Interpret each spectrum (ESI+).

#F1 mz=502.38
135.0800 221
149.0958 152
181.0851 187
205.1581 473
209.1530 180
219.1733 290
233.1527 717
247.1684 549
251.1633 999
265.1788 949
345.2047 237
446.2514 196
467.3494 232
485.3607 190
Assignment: Low-mass fragments fit 149.0958 C10H13O+, 135.0800 C9H11O+. It comes off at 2091 s.

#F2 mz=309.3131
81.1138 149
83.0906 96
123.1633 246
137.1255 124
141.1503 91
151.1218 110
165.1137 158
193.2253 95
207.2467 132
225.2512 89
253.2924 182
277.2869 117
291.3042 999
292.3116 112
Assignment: Not annotated. It comes off at 2158 s.

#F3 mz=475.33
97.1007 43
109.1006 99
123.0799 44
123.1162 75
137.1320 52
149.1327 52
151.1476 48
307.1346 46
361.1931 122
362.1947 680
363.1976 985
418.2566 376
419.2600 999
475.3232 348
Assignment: Low-mass fragments fit 149.1327 C11H17+, 137.1320 C10H17+, 123.1162 C9H15+, 109.1006 C8H13+. It comes off at 2213 s.

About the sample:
Organism or sample type: Homo sapiens
Instrument: LTQ Orbitrap Velos
Material: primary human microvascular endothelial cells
Time: 24 h
Treatment: mock infection
Extract: MPLEx chloroform phase (lipids)
Method: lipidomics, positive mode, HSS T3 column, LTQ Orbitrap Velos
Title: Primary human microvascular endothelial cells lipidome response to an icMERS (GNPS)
